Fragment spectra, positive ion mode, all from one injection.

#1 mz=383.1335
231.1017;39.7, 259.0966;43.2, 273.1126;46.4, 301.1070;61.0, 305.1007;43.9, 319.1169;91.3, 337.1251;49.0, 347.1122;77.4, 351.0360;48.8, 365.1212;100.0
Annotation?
C18H23O9+; most likely C18H22O9 as [M+H]+. No structure assigned. Estimated probability 0.94. Elutes at 11.1 min.
Annotated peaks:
m/z 347.1122 C18H19O7+ (2 H2O lost)
m/z 319.1169 C17H19O6+ (CH2O2 + H2O lost)
m/z 301.1070 C17H17O5+ (CH6O4 lost)
m/z 273.1126 C16H17O4+
m/z 259.0966 C15H15O4+
m/z 231.1017 C14H15O3+

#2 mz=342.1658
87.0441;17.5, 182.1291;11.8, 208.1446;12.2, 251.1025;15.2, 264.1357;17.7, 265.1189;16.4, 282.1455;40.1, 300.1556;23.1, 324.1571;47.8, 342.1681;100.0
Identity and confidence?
C15H24N3O6+; most likely C15H23N3O6 as [M+H]+. No structure assigned. Estimated probability 0.95. Elutes at 11.2 min.
Annotated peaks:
m/z 342.1681 C15H24N3O6+ precursor
m/z 300.1556 C13H22N3O5+ (C2H2O lost)
m/z 282.1455 C13H20N3O4+ (C2H4O2 lost)
m/z 265.1189 C13H17N2O4+ (C2H7NO2 lost)
m/z 251.1025 C12H15N2O4+ (C3H9NO2 lost)
m/z 208.1446 C11H18N3O+
m/z 182.1291 C9H16N3O+
m/z 87.0441 C4H7O2+

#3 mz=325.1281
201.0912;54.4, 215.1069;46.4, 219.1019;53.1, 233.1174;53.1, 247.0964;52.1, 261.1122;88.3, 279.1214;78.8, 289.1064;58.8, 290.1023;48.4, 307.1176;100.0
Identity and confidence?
C16H21O7+; most likely C16H20O7 as [M+H]+. No structure assigned. Estimated probability 0.88. Elutes at 11.2 min.
Annotated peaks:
m/z 307.1176 C16H19O6+ (H2O lost)
m/z 289.1064 C16H17O5+ (2 H2O lost)
m/z 261.1122 C15H17O4+ (CH2O2 + H2O lost)
m/z 247.0964 C14H15O4+ (C2H6O3 lost)
m/z 233.1174 C14H17O3+ (C2H4O4 lost)
m/z 219.1019 C13H15O3+
m/z 215.1069 C14H15O2+
m/z 201.0912 C13H13O2+

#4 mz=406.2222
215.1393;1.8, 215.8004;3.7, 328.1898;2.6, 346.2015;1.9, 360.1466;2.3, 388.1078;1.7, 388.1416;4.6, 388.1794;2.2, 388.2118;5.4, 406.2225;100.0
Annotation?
C22H32NO6+; most likely C22H31NO6 as [M+H]+. No structure assigned. Elutes at 11.2 min.

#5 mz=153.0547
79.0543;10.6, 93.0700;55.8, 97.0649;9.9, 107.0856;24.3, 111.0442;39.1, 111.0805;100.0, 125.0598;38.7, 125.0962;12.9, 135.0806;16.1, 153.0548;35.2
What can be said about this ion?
Composition C8H9O3+; not identified further. Elutes at 11.2 min.

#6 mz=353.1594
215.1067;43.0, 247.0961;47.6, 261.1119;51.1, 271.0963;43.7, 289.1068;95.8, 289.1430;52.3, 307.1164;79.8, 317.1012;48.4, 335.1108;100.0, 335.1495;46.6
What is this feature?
C18H25O7+; most likely C18H24O7 as [M+H]+. No structure assigned. Estimated probability 0.97. Elutes at 11.3 min.
Annotated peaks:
m/z 335.1495 C18H23O6+ (H2O lost)
m/z 289.1430 C17H21O4+ (CH2O2 + H2O lost)
m/z 289.1068 C16H17O5+ (C2H8O2 lost)
m/z 271.0963 C16H15O4+ (C2H10O3 lost)
m/z 261.1119 C15H17O4+ (C3H8O3 lost)
m/z 247.0961 C14H15O4+
m/z 215.1067 C14H15O2+

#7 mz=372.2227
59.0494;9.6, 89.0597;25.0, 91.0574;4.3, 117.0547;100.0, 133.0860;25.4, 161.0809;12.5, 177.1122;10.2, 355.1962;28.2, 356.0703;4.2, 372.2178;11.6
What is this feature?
Likely COC(=O)COCCOCCOCCOCCOCCOCCO (C15H30O9, [M+NH4]+). Estimated probability 0.72. Elutes at 11.3 min.
Annotated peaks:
m/z 355.1962 C15H31O9+ (NH3 lost)
m/z 177.1122 C8H17O4+ (piece *CCOCCOCCOCCO)
m/z 161.0809 C7H13O4+
m/z 133.0860 C6H13O3+ (piece *CCOCCOCCO)
m/z 117.0547 C5H9O3+
m/z 89.0597 C4H9O2+ (piece *CCOCCO)
m/z 59.0494 C3H7O+
Chance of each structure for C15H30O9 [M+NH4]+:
COC(=O)COCCOCCOCCOCCOCCOCCO (72%)
O=C(O)CCOCCOCCOCCOCCOCCOCCO (5%)
not listed (23%)

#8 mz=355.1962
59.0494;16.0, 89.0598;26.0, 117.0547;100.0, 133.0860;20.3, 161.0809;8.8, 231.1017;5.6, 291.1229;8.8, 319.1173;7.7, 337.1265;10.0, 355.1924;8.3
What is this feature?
[M+H]+ of C15H30O9; a weak lead is COC(=O)COCCOCCOCCOCCOCCOCCO or something close to it. Estimated probability 0.51. Elutes at 11.3 min.
Annotated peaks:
m/z 355.1924 C15H31O9+ precursor
m/z 161.0809 C7H13O4+
m/z 133.0860 C6H13O3+
m/z 117.0547 C5H9O3+
m/z 89.0598 C4H9O2+
m/z 59.0494 C3H7O+
Chance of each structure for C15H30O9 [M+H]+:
COC(=O)COCCOCCOCCOCCOCCOCCO (27%)
not listed (73%)

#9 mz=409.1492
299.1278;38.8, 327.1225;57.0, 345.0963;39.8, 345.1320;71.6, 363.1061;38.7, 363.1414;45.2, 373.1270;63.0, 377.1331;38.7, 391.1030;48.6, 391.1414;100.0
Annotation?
No annotation. Elutes at 11.3 min.

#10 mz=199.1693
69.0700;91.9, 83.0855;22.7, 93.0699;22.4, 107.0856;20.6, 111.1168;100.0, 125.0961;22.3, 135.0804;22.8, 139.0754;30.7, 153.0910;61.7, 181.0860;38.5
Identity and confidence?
Tentatively 5-Dodecanolide, CCCCCCCC1CCCC(=O)O1 (C12H22O2, [M+H]+). Likely class: Lactones. Estimated probability 0.56. Elutes at 11.3 min.
Annotated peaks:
m/z 125.0961 C8H13O+ (C4H10O lost)
m/z 111.1168 C8H15+ (C4H8O2 lost)
m/z 107.0856 C8H11+ (C4H12O2 lost)
m/z 93.0699 C7H9+
m/z 83.0855 C6H11+
m/z 69.0700 C5H9+
Chance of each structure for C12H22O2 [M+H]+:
5-Dodecanolide, CCCCCCCC1CCCC(=O)O1 (56%)
5,5-dibutyloxolan-2-one, CCCCC1(CCCC)CCC(=O)O1 (5%)
not listed (39%)

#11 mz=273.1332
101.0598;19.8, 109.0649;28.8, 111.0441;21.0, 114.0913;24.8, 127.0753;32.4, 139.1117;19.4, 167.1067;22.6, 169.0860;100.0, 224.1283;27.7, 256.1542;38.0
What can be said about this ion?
Mass differences fit C6H10O4 to 127.0753. Low-mass fragments fit 169.0860 C9H13O3+, 167.1067 C10H15O2+, 139.1117 C9H15O+, 127.0753 C7H11O2+, 114.0913 C6H12NO+, 111.0441 C6H7O2+, 109.0649 C7H9O+, 101.0598 C5H9O2+. Elutes at 11.3 min.

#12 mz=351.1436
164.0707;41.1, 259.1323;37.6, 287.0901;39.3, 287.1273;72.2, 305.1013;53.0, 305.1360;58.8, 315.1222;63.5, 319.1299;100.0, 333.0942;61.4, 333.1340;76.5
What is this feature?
C18H23O7+; most likely C18H22O7 as [M+H]+. No structure assigned. Estimated probability 0.95. Elutes at 11.4 min.
Annotated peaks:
m/z 333.1340 C18H21O6+ (H2O lost)
m/z 315.1222 C18H19O5+ (2 H2O lost)
m/z 305.1013 C16H17O6+ (C2H6O lost)
m/z 287.1273 C17H19O4+ (CH2O2 + H2O lost)
m/z 259.1323 C16H19O3+ (C2H4O4 lost)

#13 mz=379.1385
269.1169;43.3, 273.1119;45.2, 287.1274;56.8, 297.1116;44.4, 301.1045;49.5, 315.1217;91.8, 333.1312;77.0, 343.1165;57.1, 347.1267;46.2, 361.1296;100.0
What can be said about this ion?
Mass differences fit 2 H2O to 343.1165, CH2O2 + H2O to 315.1217. Elutes at 11.4 min.

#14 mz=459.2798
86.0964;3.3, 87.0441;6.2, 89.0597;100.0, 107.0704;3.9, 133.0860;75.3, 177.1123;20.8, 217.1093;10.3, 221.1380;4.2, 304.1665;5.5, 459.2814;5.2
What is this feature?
Likely decaethylene glycol, OCCOCCOCCOCCOCCOCCOCCOCCOCCOCCO (C20H42O11, [M+H]+). Estimated probability 0.89. Elutes at 11.4 min.
Annotated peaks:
m/z 459.2814 C20H43O11+ precursor
m/z 221.1380 C10H21O5+ (piece *CCOCCOCCOCCOCCO)
m/z 177.1123 C8H17O4+ (piece *CCOCCOCCOCCO)
m/z 133.0860 C6H13O3+ (piece *CCOCCOCCO)
m/z 89.0597 C4H9O2+ (piece *CCOCCO)
m/z 87.0441 C4H7O2+
Chance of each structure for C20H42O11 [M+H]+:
decaethylene glycol, OCCOCCOCCOCCOCCOCCOCCOCCOCCOCCO (89%)
not listed (11%)

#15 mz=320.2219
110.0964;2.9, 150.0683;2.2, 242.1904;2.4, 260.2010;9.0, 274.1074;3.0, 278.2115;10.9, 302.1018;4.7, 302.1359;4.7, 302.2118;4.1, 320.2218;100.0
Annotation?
C19H30NO3+; most likely C19H29NO3 as [M+H]+. No structure assigned. Estimated probability 0.79. Elutes at 11.4 min.
Annotated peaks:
m/z 320.2218 C19H30NO3+ precursor
m/z 302.2118 C19H28NO2+ (H2O lost)
m/z 278.2115 C17H28NO2+ (C2H2O lost)
m/z 260.2010 C17H26NO+ (C2H4O2 lost)
m/z 242.1904 C17H24N+ (C2H6O3 lost)
m/z 150.0683 C9H10O2+•
m/z 110.0964 C7H12N+

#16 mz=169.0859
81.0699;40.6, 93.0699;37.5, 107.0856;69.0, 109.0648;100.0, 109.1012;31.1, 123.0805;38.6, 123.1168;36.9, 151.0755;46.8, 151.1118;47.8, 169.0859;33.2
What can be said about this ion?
C9H13O3+; most likely C9H12O3 as [M+H]+. No structure assigned. Estimated probability 0.77. Elutes at 11.4 min.
Annotated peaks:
m/z 169.0859 C9H13O3+ precursor
m/z 151.0755 C9H11O2+ (H2O lost)
m/z 123.0805 C8H11O+ (CH2O2 lost)
m/z 109.0648 C7H9O+ (C2H4O2 lost)
m/z 107.0856 C8H11+ (CH2O3 lost)
m/z 93.0699 C7H9+ (C2H4O3 lost)
m/z 81.0699 C6H9+ (C3H4O3 lost)

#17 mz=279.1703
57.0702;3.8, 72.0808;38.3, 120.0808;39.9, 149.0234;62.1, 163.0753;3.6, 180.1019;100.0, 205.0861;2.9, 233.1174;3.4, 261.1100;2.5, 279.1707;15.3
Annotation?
[M+H]+ of C15H22N2O3; a weak lead is COC(=O)C(Cc1ccccc1)NC(=O)C(N)C(C)C or something close to it. Estimated probability 0.55. Elutes at 11.4 min.
Annotated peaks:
m/z 279.1707 C15H23N2O3+ precursor
m/z 180.1019 C10H14NO2+ (C5H9NO lost)
m/z 149.0234 C8H5O3+
m/z 120.0808 C8H10N+
m/z 72.0808 C4H10N+
Chance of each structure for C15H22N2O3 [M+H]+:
COC(=O)C(Cc1ccccc1)NC(=O)C(N)C(C)C (55%)
methyl 2-(2-aminopentanoylamino)-3-phenylpropanoate, CCCC(N)C(=O)NC(Cc1ccccc1)C(=O)OC (8%)
not listed (37%)

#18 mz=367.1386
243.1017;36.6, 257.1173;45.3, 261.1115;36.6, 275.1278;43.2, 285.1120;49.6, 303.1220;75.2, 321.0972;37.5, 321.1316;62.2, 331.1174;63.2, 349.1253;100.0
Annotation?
C18H23O8+; most likely C18H22O8 as [M+H]+. No structure assigned. Estimated probability 0.97. Elutes at 11.4 min.
Annotated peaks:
m/z 331.1174 C18H19O6+ (2 H2O lost)
m/z 321.0972 C16H17O7+ (C2H6O lost)
m/z 303.1220 C17H19O5+ (CH2O2 + H2O lost)
m/z 285.1120 C17H17O4+ (CH6O4 lost)
m/z 275.1278 C16H19O4+ (C2H4O4 lost)
m/z 261.1115 C15H17O4+
m/z 257.1173 C16H17O3+
m/z 243.1017 C15H15O3+

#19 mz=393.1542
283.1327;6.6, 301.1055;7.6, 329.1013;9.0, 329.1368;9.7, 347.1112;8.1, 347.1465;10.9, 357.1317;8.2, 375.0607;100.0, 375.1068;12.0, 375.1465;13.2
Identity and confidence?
C20H25O8+; most likely C20H24O8 as [M+H]+. No structure assigned. Elutes at 11.4 min.

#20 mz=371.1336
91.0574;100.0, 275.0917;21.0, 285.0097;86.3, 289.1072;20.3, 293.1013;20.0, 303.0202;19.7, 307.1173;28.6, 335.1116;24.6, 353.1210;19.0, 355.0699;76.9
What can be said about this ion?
C17H23O9+; most likely C17H22O9 as [M+H]+. No structure assigned. Some main peaks are unassigned, so the spectrum may be mixed. Elutes at 11.4 min.

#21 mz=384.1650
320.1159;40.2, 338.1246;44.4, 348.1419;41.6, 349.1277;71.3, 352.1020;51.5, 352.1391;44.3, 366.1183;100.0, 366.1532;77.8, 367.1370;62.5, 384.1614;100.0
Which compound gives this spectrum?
Mass differences fit CH4O to 352.1391, H2O + NH3 to 349.1277, C2H6O to 338.1246. Elutes at 11.4 min.

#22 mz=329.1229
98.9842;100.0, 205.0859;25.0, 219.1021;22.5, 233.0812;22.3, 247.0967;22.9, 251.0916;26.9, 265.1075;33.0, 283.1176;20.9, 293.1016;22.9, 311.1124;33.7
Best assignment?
C15H21O8+; most likely C15H20O8 as [M+H]+. No structure assigned. Estimated probability 0.94. Elutes at 11.5 min.
Annotated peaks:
m/z 311.1124 C15H19O7+ (H2O lost)
m/z 293.1016 C15H17O6+ (2 H2O lost)
m/z 283.1176 C14H19O6+ (CH2O2 lost)
m/z 265.1075 C14H17O5+ (CH2O2 + H2O lost)
m/z 251.0916 C13H15O5+ (C2H6O3 lost)
m/z 247.0967 C14H15O4+ (CH6O4 lost)
m/z 233.0812 C13H13O4+ (C2H8O4 lost)
m/z 219.1021 C13H15O3+
m/z 205.0859 C12H13O3+

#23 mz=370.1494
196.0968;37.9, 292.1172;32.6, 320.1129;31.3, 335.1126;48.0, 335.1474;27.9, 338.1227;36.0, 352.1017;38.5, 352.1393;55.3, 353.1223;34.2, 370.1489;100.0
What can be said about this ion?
Ion formula probably C17H24NO8+. Estimated probability 0.89. Elutes at 11.5 min.
Annotated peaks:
m/z 370.1489 C17H24NO8+ precursor
m/z 352.1393 C17H22NO7+ (H2O lost)
m/z 338.1227 C16H20NO7+ (CH4O lost)
m/z 335.1126 C17H19O7+ (H2O + NH3 lost)
m/z 320.1129 C16H18NO6+ (CH6O2 lost)
m/z 292.1172 C15H18NO5+ (C2H6O3 lost)
m/z 196.0968 C10H14NO3+

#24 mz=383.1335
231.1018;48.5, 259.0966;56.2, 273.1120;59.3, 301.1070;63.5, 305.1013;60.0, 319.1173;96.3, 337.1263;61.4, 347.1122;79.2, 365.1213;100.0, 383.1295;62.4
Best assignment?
Mass differences fit 2 H2O to 347.1122, CH2O2 + H2O to 319.1173. Elutes at 11.5 min.

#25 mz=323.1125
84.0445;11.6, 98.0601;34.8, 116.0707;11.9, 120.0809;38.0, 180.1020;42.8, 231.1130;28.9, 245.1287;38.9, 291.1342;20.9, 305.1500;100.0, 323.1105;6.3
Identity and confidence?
Probably not a sample metabolite as such: calcium adduct ion, CaC10H23N2O7+. Estimated probability 0.55. Elutes at 11.5 min.

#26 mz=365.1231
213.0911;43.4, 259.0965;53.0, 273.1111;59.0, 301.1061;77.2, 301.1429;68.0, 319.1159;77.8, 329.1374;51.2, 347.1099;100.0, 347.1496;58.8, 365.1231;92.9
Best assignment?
Mass differences fit CH2O2 + H2O to 301.1061. Elutes at 11.5 min.

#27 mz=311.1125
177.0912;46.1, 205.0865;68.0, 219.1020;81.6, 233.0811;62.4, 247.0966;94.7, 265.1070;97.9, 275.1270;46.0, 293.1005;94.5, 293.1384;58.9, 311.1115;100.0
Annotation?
C15H19O7+; most likely C15H18O7 as [M+H]+. No structure assigned. Estimated probability 0.77. Elutes at 11.5 min.
Annotated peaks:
m/z 311.1115 C15H19O7+ precursor
m/z 265.1070 C14H17O5+ (CH2O2 lost)
m/z 247.0966 C14H15O4+ (CH2O2 + H2O lost)
m/z 233.0811 C13H13O4+ (C2H6O3 lost)
m/z 219.1020 C13H15O3+ (C2H4O4 lost)
m/z 205.0865 C12H13O3+
m/z 177.0912 C11H13O2+

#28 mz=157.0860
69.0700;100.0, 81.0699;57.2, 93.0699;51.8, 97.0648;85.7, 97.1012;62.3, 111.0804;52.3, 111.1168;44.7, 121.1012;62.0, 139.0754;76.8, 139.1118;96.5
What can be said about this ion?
C8H13O3+; most likely C8H12O3 as [M+H]+. No structure assigned. Estimated probability 0.76. Elutes at 11.5 min.
Annotated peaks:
m/z 139.0754 C8H11O2+ (H2O lost)
m/z 111.0804 C7H11O+ (CH2O2 lost)
m/z 97.0648 C6H9O+ (C2H4O2 lost)
m/z 93.0699 C7H9+ (CH2O2 + H2O lost)
m/z 81.0699 C6H9+ (C2H4O3 lost)
m/z 69.0700 C5H9+ (C3H4O3 lost)

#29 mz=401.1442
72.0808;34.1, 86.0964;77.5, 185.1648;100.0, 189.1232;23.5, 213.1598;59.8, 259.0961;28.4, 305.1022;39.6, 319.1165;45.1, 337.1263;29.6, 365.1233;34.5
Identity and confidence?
Mass differences fit 2 H2O to 365.1233. Low-mass fragments fit 86.0964 C5H12N+, 72.0808 C4H10N+. Often a marker: 86.0964 (leucine or isoleucine immonium); isomers are possible. Elutes at 11.5 min.

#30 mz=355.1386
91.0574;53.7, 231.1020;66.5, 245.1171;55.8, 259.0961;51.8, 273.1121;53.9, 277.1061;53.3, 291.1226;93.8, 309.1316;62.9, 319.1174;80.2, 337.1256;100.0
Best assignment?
C17H23O8+; most likely C17H22O8 as [M+H]+. No structure assigned. Estimated probability 0.91. Elutes at 11.5 min.
Annotated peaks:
m/z 319.1174 C17H19O6+ (2 H2O lost)
m/z 291.1226 C16H19O5+ (CH2O2 + H2O lost)
m/z 273.1121 C16H17O4+ (CH6O4 lost)
m/z 259.0961 C15H15O4+ (C2H8O4 lost)
m/z 245.1171 C15H17O3+
m/z 231.1020 C14H15O3+

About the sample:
Listed for the study as a whole: Synechococcus, environmental samples
Instrument: Q Exactive HF
Preparation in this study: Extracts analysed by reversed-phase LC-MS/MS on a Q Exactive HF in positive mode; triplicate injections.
This injection: method: positive mode LC-MS/MS, Q Exactive HF
Dataset: DOM Interlab-LCMS 2021 - Lab24
MassIVE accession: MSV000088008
